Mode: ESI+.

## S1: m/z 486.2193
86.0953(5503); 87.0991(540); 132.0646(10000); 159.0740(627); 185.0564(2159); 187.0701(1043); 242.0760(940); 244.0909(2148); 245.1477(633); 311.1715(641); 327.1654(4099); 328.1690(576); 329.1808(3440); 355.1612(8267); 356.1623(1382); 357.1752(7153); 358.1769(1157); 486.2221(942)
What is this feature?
Losses from the precursor: C5H7NO3 to 357.1752. By mass alone: 132.0646 C5H10NO3+, 86.0953 C5H12N+. Often a marker: 86.0953 (leucine or isoleucine immonium); isomers are possible. No formula scored well. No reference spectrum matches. Elutes at 2.3 min.

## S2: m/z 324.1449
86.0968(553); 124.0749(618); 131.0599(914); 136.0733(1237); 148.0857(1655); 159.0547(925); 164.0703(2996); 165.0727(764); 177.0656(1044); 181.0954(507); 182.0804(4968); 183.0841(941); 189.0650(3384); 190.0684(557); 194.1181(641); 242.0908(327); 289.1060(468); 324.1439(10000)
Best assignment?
Ion C17H18N5O2+, likely [M+H]+ of C17H17N5O2; structure open. A better scan would help confirm this. Estimated probability 0.84. Elutes at 2.3 min.
Chance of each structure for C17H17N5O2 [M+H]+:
Cn1c(CNc2ccc(C(=N)N)cc2)nc2cc(C(=O)O)ccc21, p=0.43
not listed, p=0.57
Peaks:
86.0968 C5H12N+
124.0749 C7H10NO+
131.0599 C8H7N2+
148.0857 C8H10N3+
159.0547 C9H7N2O+
164.0703 C9H10NO2+
177.0656 C9H9N2O2+
181.0954 C9H13N2O2+
189.0650 C10H9N2O2+
242.0908 C13H12N3O2+ (loss of C4H6N2)
289.1060 C17H13N4O+ (loss of H2O + NH3)
324.1439 C17H18N5O2+ (precursor)

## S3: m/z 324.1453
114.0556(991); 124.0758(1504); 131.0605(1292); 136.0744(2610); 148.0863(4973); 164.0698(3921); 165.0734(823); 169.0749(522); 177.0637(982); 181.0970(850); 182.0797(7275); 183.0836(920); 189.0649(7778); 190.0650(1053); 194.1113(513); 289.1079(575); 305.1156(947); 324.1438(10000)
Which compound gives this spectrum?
Ion C17H18N5O2+, likely [M+H]+ of C17H17N5O2; structure open. A better scan would help confirm this. Estimated probability 0.84. Elutes at 2.3 min.
Chance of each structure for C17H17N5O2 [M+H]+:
Cn1c(CNc2ccc(C(=N)N)cc2)nc2cc(C(=O)O)ccc21, p=0.43
not listed, p=0.57
Peaks:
114.0556 C5H8NO2+
124.0758 C7H10NO+
131.0605 C8H7N2+
136.0744 C8H10NO+
148.0863 C8H10N3+
164.0698 C9H10NO2+
169.0749 C11H9N2+
181.0970 C9H13N2O2+
189.0649 C10H9N2O2+
190.0650 C14H8N+
289.1079 C17H13N4O+ (loss of H2O + NH3)
324.1438 C17H18N5O2+ (precursor)

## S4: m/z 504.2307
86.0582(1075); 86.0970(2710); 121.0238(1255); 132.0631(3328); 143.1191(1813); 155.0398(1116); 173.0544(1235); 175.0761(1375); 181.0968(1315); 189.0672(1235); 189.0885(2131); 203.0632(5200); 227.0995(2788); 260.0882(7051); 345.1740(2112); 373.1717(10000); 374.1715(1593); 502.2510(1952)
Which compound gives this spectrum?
By mass alone: 86.0970 C5H12N+, 86.0582 C4H8NO+. Often a marker: 86.0970 (leucine or isoleucine immonium); isomers are possible. No formula scored well. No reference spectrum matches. Elutes at 2.3 min.

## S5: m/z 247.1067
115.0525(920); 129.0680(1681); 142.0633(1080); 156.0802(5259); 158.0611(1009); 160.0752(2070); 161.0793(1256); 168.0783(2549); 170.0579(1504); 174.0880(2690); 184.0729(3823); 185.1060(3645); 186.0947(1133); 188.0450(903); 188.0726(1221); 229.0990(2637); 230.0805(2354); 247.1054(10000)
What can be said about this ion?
Losses from the precursor: NH3 to 230.0805. By mass alone: 156.0802 C11H10N+. No formula scored well. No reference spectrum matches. Elutes at 2.3 min.

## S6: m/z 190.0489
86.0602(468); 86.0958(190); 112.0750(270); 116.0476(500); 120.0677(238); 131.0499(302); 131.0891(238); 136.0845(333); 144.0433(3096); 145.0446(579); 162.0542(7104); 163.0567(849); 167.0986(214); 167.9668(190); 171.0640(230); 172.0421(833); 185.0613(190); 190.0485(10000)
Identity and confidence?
Ion C10H8NO3+, likely [M+H]+ of C10H7NO3; structure open. A better scan would help confirm this. Estimated probability 0.92. Elutes at 2.3 min.
Chance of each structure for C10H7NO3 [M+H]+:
Kynurenic acid, O=C(O)c1cc(=O)c2ccccc2[nH]1, p=0.28
8-hydroxy-2-quinolinecarboxylic acid, O=C(O)c1ccc2cccc(O)c2n1, p=0.08
not listed, p=0.64
Peaks:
116.0476 C8H6N+ (loss of C2H2O3)
144.0433 C9H6NO+ (loss of CH2O2)
162.0542 C9H8NO2+ (loss of CO)
190.0485 C10H8NO3+ (precursor)

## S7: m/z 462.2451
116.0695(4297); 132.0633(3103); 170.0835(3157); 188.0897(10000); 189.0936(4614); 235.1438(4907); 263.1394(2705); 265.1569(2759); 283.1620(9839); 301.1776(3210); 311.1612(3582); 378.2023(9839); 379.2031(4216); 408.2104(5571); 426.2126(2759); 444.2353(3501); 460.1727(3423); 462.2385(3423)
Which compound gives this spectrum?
Ion C20H36N3O9+, likely [M+H]+ of C20H35N3O9; structure open. Estimated probability 0.81. Elutes at 2.4 min.
Chance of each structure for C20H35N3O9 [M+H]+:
CC(C)CC(NC(=O)C(C)NCC(=O)C(O)C(O)C(O)CO)C(=O)N1CCCC1C(=O)O (in silico), p=0.11
CCC(C)C(NC(=O)C(C)NCC(=O)C(O)C(O)C(O)CO)C(=O)N1CCCC1C(=O)O (in silico), p=0.04
not listed, p=0.85
Peaks:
116.0695 C5H10NO2+
132.0633 C5H10NO3+
188.0897 C8H14NO4+
235.1438 C13H19N2O2+
265.1569 C19H21O+
283.1620 C14H23N2O4+
301.1776 C19H25O3+
378.2023 C19H28N3O5+ (loss of CH8O4)
408.2104 C20H30N3O6+ (loss of 3 H2O)
444.2353 C20H34N3O8+ (loss of H2O)
462.2385 C20H36N3O9+ (precursor)

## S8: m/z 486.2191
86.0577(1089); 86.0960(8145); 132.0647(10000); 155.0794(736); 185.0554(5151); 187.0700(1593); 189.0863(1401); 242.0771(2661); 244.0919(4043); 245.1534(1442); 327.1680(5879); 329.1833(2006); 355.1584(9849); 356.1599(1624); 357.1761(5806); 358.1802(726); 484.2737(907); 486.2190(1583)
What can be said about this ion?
Losses from the precursor: C5H7NO3 to 357.1761. By mass alone: 132.0647 C5H10NO3+, 86.0960 C5H12N+. Often a marker: 86.0960 (leucine or isoleucine immonium); isomers are possible. No formula scored well. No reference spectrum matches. Elutes at 2.4 min.

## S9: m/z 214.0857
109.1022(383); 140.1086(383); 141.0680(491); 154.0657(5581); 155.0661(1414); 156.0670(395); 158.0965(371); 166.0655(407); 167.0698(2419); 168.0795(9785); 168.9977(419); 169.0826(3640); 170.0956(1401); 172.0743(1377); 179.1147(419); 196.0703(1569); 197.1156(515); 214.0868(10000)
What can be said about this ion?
Composition C13H12NO2+; not identified further. A better scan would help confirm this. Estimated probability 0.98. Elutes at 2.5 min.
Peaks:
141.0680 C11H9+ (loss of C2H3NO2)
154.0657 C11H8N+ (loss of C2H4O2)
166.0655 C12H8N+ (loss of CH4O2)
168.0795 C12H10N+ (loss of CH2O2)
170.0956 C12H12N+ (loss of CO2)
172.0743 C11H10NO+ (loss of C2H2O)
214.0868 C13H12NO2+ (precursor)

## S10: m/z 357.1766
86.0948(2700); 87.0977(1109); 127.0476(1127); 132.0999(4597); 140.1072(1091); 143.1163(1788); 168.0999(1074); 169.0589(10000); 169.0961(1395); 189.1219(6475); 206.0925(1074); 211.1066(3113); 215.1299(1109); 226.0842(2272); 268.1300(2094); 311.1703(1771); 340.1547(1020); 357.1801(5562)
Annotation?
Losses from the precursor: CH2O2 to 311.1703. By mass alone: 140.1072 C8H14NO+, 86.0948 C5H12N+. Often a marker: 86.0948 (leucine or isoleucine immonium); isomers are possible. Ranked ion formulas (unconfirmed): C15H25N4O6+ (score 0.10, explains 82%). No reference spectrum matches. Elutes at 2.5 min.

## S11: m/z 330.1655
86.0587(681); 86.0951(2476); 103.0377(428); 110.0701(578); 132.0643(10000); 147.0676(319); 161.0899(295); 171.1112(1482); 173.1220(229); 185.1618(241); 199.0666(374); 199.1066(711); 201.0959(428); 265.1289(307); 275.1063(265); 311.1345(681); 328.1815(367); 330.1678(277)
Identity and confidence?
By mass alone: 132.0643 C5H10NO3+, 86.0951 C5H12N+, 86.0587 C4H8NO+. Often a marker: 86.0951 (leucine or isoleucine immonium); isomers are possible. Ranked ion formulas (unconfirmed): C14H24N3O6+ (score 0.27, explains 66%). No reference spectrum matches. Elutes at 2.4 min.

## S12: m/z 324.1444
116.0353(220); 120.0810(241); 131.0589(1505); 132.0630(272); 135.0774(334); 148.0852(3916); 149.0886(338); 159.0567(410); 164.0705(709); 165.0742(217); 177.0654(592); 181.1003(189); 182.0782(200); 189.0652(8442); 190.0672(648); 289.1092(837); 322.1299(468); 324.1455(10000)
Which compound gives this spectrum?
Tentatively Cn1c(CNc2ccc(C(=N)N)cc2)nc2cc(C(=O)O)ccc21 (C17H17N5O2, [M+H]+). Estimated probability 0.51. Elutes at 2.3 min.
Chance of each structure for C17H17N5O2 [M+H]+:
Cn1c(CNc2ccc(C(=N)N)cc2)nc2cc(C(=O)O)ccc21, p=0.51
not listed, p=0.49
Peaks:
131.0589 C8H7N2+
148.0852 C8H10N3+
164.0705 C9H10NO2+
177.0654 C9H9N2O2+
189.0652 C10H9N2O2+
289.1092 C17H13N4O+ (loss of H2O + NH3)
324.1455 C17H18N5O2+ (precursor)

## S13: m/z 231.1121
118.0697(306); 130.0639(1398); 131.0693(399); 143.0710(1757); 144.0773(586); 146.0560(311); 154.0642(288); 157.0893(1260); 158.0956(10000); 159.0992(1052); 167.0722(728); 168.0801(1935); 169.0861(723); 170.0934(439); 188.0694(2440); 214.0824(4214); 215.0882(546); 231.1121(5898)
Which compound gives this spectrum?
Likely Tetrahydroharman-3-carboxylic acid, CC1NC(C(=O)O)Cc2c1[nH]c1ccccc21 (C13H14N2O2, [M+H]+). Class: Harmala alkaloids. Estimated probability 0.73. Elutes at 2.4 min.
Chance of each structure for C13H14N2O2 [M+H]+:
Tetrahydroharman-3-carboxylic acid, CC1NC(C(=O)O)Cc2c1[nH]c1ccccc21, p=0.73
not listed, p=0.27
Peaks:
130.0639 C9H8N+ indolylmethyl (quinolinium)
158.0956 C11H12N+ (loss of C2H3NO2)
168.0801 C12H10N+ (loss of CH5NO2)
188.0694 C11H10NO2+ (loss of C2H5N)
231.1121 C13H15N2O2+ (precursor)

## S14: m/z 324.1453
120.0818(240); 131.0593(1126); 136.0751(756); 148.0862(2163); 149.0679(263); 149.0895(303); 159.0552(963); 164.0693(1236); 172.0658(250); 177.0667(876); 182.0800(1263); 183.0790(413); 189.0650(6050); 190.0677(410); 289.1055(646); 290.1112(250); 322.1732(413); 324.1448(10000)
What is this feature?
Ion C17H18N5O2+, likely [M+H]+ of C17H17N5O2; structure open. A better scan would help confirm this. Estimated probability 0.84. Elutes at 2.3 min.
Chance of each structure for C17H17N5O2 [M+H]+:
Cn1c(CNc2ccc(C(=N)N)cc2)nc2cc(C(=O)O)ccc21, p=0.43
not listed, p=0.57
Peaks:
131.0593 C8H7N2+
136.0751 C8H10NO+
148.0862 C8H10N3+
159.0552 C9H7N2O+
164.0693 C9H10NO2+
183.0790 C13H11O+
189.0650 C10H9N2O2+
289.1055 C17H13N4O+ (loss of H2O + NH3)
324.1448 C17H18N5O2+ (precursor)

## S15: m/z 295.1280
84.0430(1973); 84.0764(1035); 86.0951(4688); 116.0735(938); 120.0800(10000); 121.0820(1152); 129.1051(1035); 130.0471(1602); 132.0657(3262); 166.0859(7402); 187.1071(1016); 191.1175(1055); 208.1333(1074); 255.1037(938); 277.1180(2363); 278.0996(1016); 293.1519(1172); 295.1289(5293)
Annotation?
Likely Glutamylphenylalanine, NC(CCC(=O)NC(Cc1ccccc1)C(=O)O)C(=O)O (C14H18N2O5, [M+H]+). Class: Carboxylic acids and derivatives. Estimated probability 0.80. Elutes at 2.3 min.
Chance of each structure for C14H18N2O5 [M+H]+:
Glutamylphenylalanine, NC(CCC(=O)NC(Cc1ccccc1)C(=O)O)C(=O)O, p=0.80
not listed, p=0.20
Peaks:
84.0430 C4H6NO+
86.0951 C5H12N+
120.0800 C8H10N+ phenylalanine immonium
132.0657 C5H10NO3+ (piece *C(=O)CCC(N)C(=O)O)
166.0859 C9H12NO2+ (piece *NC(Cc1ccccc1)C(=O)O)
187.1071 C8H15N2O3+
191.1175 C11H15N2O+
208.1333 C12H18NO2+ (loss of C2HNO3)
277.1180 C14H17N2O4+ (loss of H2O)
278.0996 C14H16NO5+ (loss of NH3)
295.1289 C14H19N2O5+ (precursor)

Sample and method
Source: Homo sapiens
MS platform: maXis
Study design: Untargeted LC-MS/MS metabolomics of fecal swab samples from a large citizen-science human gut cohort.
Clinical group: unhealthy (not otherwise specified)
Material: feces
Extract: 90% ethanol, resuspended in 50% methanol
Title: AmericanGut3K dataset
Keywords: Fecal
